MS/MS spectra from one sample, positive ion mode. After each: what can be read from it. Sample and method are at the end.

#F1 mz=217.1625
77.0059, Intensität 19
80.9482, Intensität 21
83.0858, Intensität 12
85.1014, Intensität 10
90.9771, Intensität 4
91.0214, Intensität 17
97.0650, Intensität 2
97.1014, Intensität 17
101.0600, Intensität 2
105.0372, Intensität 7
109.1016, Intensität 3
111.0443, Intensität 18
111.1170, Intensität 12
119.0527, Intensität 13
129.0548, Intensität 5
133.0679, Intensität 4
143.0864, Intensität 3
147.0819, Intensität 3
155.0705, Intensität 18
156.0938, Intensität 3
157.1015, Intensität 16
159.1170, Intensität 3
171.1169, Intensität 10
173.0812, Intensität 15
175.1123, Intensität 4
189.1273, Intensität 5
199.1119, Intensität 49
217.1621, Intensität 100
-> Tentative composition C12H25OS+. This spectrum alone may not be enough to confirm it. tR 549 s.

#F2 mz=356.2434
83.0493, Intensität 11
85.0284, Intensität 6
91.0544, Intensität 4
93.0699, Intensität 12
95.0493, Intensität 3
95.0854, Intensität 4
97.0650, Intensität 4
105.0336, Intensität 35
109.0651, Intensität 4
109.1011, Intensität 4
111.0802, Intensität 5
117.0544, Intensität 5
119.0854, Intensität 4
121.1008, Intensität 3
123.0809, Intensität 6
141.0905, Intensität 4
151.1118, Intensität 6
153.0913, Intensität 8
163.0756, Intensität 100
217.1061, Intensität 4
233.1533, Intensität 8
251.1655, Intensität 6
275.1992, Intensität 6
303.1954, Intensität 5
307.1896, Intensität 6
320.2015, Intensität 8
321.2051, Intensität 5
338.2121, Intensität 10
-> C19H34NO5+; most likely C19H30O5 as [M+NH4]+. No structure assigned. tR 557 s.
Annotated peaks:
  83.0493 = C5H7O+
  85.0284 = C4H5O2+
  91.0544 = C7H7+
  93.0699 = C7H9+
  105.0336 = C7H5O+
  109.0651 = C7H9O+
  111.0802 = C7H11O+
  117.0544 = C5H9O3+
  123.0809 = C8H11O+
  151.1118 = C10H15O+
  153.0913 = C9H13O2+
  163.0756 = C10H11O2+
  303.1954 = C19H27O3+ (2 H2O + NH3 lost)

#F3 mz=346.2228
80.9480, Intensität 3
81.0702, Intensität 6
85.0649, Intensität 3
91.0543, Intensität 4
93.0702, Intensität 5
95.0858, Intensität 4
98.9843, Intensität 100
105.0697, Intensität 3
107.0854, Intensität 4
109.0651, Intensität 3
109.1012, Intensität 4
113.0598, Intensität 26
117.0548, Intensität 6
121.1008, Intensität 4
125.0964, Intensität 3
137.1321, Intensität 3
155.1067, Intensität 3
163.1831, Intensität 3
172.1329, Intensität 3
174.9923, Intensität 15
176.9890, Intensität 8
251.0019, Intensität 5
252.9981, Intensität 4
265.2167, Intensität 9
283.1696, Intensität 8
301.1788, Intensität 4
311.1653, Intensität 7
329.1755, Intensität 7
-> Composition C17H32NO6+; not identified further. A better scan would help confirm this. Much of the strong signal is not assigned to this ion. tR 564 s.

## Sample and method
Source given for the study: environmental samples
Mass spectrometer: Q Exactive
Run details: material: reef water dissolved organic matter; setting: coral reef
Data set: Moorea2021 Diel PearlJam Recharge
